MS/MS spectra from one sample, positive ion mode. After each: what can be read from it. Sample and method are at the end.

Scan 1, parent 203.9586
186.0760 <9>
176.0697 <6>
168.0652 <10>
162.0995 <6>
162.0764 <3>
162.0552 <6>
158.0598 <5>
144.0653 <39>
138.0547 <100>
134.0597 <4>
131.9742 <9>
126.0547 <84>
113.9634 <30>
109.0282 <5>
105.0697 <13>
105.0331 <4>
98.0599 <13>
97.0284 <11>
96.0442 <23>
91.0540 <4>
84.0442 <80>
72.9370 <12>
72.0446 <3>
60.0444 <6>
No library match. Formula: undetermined. tR 0.2 min.

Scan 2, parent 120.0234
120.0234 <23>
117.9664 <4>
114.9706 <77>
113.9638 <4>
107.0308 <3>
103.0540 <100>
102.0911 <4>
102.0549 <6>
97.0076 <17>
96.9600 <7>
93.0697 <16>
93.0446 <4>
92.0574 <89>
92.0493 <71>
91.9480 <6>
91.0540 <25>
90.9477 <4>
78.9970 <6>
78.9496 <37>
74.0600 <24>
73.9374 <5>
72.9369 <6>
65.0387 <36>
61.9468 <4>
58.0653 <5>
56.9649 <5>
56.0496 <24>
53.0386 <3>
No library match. Formula: undetermined. tR 0.3 min.

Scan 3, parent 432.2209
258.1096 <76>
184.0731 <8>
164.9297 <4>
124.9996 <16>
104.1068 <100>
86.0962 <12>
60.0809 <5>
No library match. Formula: undetermined. Small ions: 104.1068 C5H14NO+, 86.0962 C5H12N+, 60.0809 C3H10N+. Possible markers: 104.1068 (choline). tR 0.5 min.

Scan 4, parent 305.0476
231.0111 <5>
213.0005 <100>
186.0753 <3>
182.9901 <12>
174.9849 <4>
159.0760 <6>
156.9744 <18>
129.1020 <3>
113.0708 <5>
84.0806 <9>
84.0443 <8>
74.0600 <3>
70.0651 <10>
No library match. Formula: undetermined. Small ions: 84.0806 C5H10N+, 84.0443 C4H6NO+, 70.0651 C4H8N+. tR 0.6 min.

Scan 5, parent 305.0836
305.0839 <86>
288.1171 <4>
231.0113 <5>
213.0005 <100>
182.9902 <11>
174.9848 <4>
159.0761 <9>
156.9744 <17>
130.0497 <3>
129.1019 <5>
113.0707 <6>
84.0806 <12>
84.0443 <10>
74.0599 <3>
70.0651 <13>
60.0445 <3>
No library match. Formula: undetermined. Small ions: 84.0806 C5H10N+, 84.0443 C4H6NO+, 70.0651 C4H8N+. tR 0.6 min.

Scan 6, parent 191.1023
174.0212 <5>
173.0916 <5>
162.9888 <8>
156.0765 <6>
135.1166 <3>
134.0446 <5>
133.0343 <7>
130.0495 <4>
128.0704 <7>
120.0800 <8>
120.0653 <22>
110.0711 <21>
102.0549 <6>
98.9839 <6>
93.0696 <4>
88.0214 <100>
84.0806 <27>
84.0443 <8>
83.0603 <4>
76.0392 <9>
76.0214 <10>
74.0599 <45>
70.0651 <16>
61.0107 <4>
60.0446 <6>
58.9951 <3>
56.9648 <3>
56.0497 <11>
Likely formula C7H14N2O4 ([M+H]+, ion C7H15N2O4+). Likely class: Carboxylic acids and derivatives. tR 0.6 min.
Chance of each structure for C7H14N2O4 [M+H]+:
- alanyl-threonine, CC(N)C(=O)NC(C(=O)O)C(C)O 47%
- 2-(3-aminopropanoylamino)-3-hydroxybutanoic acid, CC(O)C(NC(=O)CCN)C(=O)O 3%
- none of these 50%

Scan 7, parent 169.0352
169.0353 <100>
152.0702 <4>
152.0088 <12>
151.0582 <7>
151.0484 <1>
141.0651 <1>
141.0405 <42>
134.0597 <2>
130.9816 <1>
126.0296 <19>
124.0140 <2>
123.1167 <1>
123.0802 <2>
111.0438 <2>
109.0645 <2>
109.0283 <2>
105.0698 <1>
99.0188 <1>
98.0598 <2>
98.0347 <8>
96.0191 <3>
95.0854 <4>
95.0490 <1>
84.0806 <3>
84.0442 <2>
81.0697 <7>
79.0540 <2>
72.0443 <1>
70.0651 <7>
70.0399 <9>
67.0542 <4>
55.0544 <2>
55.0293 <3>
Peaks explained: 141.0405 C4H5N4O2+, 126.0296 C4H4N3O2+. Tentatively Uric acid, O=c1[nH]c(=O)c2[nH]c(O)nc2[nH]1 (C5H4N4O3, [M+H]+). tR 0.7 min.
Chance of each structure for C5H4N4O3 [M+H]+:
- Uric acid, O=c1[nH]c(=O)c2[nH]c(O)nc2[nH]1 58%
- 2,4-dihydro-1H-pyrazolo[4,3-d]pyrimidine-3,5,7-trione, O=c1[nH]c(=O)c2[nH][nH]c(=O)c2[nH]1 4%
- none of these 38%

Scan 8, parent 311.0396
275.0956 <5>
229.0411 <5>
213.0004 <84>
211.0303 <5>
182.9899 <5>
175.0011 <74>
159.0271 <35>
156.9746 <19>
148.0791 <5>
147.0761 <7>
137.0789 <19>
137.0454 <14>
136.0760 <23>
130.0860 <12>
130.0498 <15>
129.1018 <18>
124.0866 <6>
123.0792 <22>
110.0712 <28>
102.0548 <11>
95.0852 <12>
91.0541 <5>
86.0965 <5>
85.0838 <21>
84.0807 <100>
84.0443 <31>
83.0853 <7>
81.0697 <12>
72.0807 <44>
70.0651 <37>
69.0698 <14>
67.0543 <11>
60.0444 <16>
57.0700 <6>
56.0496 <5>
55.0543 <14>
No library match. Formula: undetermined. Small ions: 84.0807 C5H10N+, 72.0807 C4H10N+, 70.0651 C4H8N+. Possible markers: 84.0807 (lysine or pipecolate immonium), 70.0651 (proline immonium). tR 0.8 min.

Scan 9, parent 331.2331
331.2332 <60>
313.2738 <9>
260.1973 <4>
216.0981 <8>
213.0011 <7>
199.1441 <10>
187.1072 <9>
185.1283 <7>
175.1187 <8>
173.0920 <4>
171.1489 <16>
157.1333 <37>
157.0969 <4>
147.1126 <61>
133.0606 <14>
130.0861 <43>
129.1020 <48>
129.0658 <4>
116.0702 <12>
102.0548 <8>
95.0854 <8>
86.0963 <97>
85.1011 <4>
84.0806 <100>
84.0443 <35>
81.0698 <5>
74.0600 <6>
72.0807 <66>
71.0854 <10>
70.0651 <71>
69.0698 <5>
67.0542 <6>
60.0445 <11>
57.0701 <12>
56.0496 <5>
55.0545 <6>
[M+H]+ of C15H30N4O4; a weak lead is isoleucylalanyllysine, CCC(C)C(N)C(=O)NC(C)C(=O)NC(CCCCN)C(=O)O or something close to it. Likely class: Polypeptides. tR 0.8 min.
Chance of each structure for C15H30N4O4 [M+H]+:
- isoleucylalanyllysine, CCC(C)C(N)C(=O)NC(C)C(=O)NC(CCCCN)C(=O)O 18%
- none of these 82%

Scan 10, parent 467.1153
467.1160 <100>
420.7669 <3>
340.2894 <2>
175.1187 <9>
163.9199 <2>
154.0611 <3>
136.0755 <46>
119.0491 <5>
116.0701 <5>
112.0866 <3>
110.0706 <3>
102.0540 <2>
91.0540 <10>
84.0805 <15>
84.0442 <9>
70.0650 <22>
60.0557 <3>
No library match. Candidate ion formulas, none certain: C18H23N6O5S2+ (score 0.12, explains 89%). Small ions: 136.0755 C8H10NO+, 84.0805 C5H10N+, 70.0650 C4H8N+. Possible markers: 136.0755 (tyrosine immonium), 84.0805 (lysine or pipecolate immonium), 70.0650 (proline immonium). tR 0.8 min.

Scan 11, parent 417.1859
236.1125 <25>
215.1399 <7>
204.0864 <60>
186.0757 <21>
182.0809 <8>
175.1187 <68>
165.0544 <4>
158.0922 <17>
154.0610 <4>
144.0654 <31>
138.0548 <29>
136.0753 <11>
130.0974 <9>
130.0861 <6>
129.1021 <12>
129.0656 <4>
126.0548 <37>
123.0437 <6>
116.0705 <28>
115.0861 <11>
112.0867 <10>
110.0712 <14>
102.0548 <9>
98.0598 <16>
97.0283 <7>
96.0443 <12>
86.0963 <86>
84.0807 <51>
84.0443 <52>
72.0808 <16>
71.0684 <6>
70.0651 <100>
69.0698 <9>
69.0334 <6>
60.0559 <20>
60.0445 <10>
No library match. Formula: undetermined. Small ions: 86.0963 C5H12N+, 84.0443 C4H6NO+, 70.0651 C4H8N+. Possible markers: 86.0963 (leucine or isoleucine immonium), 84.0443 (glutamate or glutamine fragment), 70.0651 (proline immonium). tR 0.8 min.

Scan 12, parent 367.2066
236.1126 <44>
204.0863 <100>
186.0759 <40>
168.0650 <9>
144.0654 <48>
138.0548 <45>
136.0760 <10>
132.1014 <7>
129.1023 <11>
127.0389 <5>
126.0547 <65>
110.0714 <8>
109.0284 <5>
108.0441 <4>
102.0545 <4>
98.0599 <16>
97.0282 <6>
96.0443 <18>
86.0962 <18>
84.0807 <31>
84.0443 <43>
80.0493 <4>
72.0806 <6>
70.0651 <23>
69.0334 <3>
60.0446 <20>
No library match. Candidate ion formulas, none certain: C15H31N2O8+ (score 0.53, explains 97%). Assuming C15H31N2O8+: fragments: 204.0863 C8H14NO5+, 144.0654 C6H10NO3+, 126.0547 C6H8NO2+. tR 0.8 min.

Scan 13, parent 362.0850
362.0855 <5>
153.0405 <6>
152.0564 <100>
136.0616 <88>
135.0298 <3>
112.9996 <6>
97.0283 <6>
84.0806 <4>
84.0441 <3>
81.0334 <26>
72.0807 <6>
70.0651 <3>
Best ion formula, uncertain: C11H17N5O7P+. tR 1.0 min.
Chance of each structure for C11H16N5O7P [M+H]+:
- COP(=O)(O)OC1C(CO)OC(n2cnc3c(N)ncnc32)C1O 30%
- COP(=O)(O)OCC1OC(n2cnc3c(N)ncnc32)C(O)C1O 3%
- none of these 67%

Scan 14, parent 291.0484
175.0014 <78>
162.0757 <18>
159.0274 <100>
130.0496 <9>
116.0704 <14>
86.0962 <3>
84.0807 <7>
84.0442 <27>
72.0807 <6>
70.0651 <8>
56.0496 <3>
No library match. Candidate ion formulas, none certain: C8H12N4O6P+ (score 0.33, explains 93%). Small ions: 162.0757 C6H12NO4+, 116.0704 C5H10NO2+, 84.0442 C4H6NO+. Possible markers: 84.0442 (glutamate or glutamine fragment). tR 1.1 min.

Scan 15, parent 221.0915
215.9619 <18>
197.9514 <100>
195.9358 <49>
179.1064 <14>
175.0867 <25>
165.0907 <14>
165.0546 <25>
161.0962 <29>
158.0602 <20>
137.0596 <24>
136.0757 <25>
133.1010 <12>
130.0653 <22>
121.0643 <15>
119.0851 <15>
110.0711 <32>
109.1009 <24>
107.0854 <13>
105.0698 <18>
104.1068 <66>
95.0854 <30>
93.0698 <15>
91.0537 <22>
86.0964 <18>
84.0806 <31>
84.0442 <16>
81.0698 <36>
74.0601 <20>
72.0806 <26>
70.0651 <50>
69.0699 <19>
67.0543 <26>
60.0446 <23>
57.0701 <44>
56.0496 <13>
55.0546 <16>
Composition C11H13N2O3+; not identified further. Another ion of the same compound would help confirm this. tR 1.1 min.

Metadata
Acquired on: Q Exactive
Preparation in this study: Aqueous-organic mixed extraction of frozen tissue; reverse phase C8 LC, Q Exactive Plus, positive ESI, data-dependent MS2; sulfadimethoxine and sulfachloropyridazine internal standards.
Run type: pooled QC
Method: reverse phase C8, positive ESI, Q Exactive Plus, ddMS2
Title: Mice GIMap Large-Intestine Positive
